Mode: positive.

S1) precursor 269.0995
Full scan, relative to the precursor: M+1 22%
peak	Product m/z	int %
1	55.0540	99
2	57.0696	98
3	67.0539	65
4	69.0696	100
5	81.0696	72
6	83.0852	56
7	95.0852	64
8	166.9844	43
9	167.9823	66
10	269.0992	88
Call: [M+H]+ of C17H16OS; best candidate, uncertain: 2,4-Diethyl-thioxanthen-9-one, CCc1cc(CC)c2sc3ccccc3c(=O)c2c1. A better scan would help confirm this. tR 670 s. CE 35.
Chance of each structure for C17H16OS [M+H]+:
  2,4-Diethyl-thioxanthen-9-one, CCc1cc(CC)c2sc3ccccc3c(=O)c2c1, p=0.70
  not listed, p=0.30

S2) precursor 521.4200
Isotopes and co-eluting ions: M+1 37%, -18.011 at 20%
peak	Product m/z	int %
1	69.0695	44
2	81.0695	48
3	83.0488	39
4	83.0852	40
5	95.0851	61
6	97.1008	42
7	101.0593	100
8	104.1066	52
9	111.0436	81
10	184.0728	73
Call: Low-mass fragments fit 111.0436 C6H7O2+, 101.0593 C5H9O2+, 95.0851 C7H11+. No formula scored well. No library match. tR 673 s. CE 35.

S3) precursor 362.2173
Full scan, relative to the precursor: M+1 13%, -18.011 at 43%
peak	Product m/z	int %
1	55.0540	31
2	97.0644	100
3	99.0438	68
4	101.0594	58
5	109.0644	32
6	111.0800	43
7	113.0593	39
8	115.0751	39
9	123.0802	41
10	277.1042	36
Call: C17H32NO7+; most likely C17H28O7 as [M+NH4]+. No structure assigned. tR 674 s. CE 35.

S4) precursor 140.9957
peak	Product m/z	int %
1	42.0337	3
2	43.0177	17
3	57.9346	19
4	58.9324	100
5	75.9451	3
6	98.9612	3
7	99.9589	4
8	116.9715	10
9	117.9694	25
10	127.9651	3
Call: Reads as inorganic or metal-containing ion. The spectrum may be mixed. tR 674 s. CE 35.

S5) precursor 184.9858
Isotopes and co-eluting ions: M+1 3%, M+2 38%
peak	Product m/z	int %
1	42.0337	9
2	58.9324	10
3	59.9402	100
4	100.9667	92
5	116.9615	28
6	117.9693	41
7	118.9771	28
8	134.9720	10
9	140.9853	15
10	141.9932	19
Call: Reads as inorganic or metal-containing ion. tR 675 s. CE 35.

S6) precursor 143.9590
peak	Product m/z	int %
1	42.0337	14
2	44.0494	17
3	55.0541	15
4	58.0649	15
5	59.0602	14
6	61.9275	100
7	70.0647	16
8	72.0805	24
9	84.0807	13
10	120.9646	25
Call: No formula scored well. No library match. tR 676 s. CE 35.

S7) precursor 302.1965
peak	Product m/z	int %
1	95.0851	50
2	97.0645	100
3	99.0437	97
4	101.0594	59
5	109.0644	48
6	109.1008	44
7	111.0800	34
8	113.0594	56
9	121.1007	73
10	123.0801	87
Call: C15H28NO5+; most likely C15H24O5 as [M+NH4]+. No structure assigned. tR 678 s. CE 35.

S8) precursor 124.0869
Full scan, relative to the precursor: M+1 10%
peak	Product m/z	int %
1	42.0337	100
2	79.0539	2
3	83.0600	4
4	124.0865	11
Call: C6H10N3+; most likely C6H9N3 as [M+H]+. No structure assigned. tR 678 s. CE 35.
Chance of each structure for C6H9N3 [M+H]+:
  2-amino-4,6-dimethylpyrimidine, Cc1cc(C)nc(N)n1, p=0.26
  3,3'-Iminobispropanenitrile, N#CCCNCCC#N, p=0.08
  2,5-dimethylpyrimidin-4-amine, Cc1ncc(C)c(N)n1, p=0.05
  not listed, p=0.61

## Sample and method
Sample origin: Homo sapiens
Acquired on: Thermo Orbitrap Fusion Lumos Tribrid
Material: bone marrow serum
Treatment: CD19 CAR T cell therapy
Method: reversed-phase positive
Time: day 28 after CAR T infusion
Clinical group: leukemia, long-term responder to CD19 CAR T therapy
This injection: outcome: Long-term responders
Project: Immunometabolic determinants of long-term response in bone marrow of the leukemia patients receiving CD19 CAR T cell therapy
